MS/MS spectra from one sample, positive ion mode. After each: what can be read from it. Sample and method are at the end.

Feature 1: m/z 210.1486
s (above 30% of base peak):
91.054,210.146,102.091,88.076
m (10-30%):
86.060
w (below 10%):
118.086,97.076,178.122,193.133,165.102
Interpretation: Ranked ion formulas (unconfirmed): C12H20NO2+ 0.56. If C12H20NO2+: assigned ions: 102.091 C5H12NO+, 91.054 C7H7+, 88.076 C4H10NO+. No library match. tR 0.8 min.

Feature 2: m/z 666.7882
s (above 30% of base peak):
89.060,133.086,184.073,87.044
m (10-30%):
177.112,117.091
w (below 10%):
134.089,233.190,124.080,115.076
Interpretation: Low-mass fragments fit 133.086 C6H13O3+, 89.060 C4H9O2+, 87.044 C4H7O2+. Commonly read as 133.086 (polyethylene glycol unit), 89.060 (polyethylene glycol unit), though other structures fit. No formula scored well. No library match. tR 5.2 min.

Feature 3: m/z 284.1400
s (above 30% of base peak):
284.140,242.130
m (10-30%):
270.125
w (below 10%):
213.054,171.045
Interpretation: Mass differences fit C2H2O to 242.130. Main product ions: 270.125 C14H21ClNO2+, 242.130 C13H21ClNO+. Tentative composition C15H23ClNO2+. Likely class: Benzene and substituted derivatives. tR 5.4 min.

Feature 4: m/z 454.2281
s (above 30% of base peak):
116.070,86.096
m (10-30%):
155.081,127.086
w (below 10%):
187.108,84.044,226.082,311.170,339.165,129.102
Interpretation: Assigned ions: 116.070 C5H10NO2+, 86.096 C5H12N+. Tentative composition C20H32N5O7+. tR 2.1 min.

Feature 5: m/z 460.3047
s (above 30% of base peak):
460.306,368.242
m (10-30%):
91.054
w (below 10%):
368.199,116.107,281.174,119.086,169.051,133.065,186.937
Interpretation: Tentative composition C27H42NO5+. tR 4.0 min.

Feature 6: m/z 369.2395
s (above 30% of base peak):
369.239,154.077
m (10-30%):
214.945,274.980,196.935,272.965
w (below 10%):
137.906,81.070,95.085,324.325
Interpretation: Ion formula C22H34NaO3+; adduct and structure open. This ion alone may not settle the call. tR 5.9 min.

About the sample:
Organism: Homo sapiens
MS platform: Q Exactive
Preparation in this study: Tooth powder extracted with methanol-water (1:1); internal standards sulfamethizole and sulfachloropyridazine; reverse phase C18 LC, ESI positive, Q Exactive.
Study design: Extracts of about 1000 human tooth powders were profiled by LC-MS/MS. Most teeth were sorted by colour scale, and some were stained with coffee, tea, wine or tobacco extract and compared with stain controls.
Clinical group: no disease reported
Extract: methanol-water (1:1)
Method: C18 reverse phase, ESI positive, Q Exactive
Material: tooth powder
Title: phase2 1000 teeth
Keywords: Teeth, Stains
Repository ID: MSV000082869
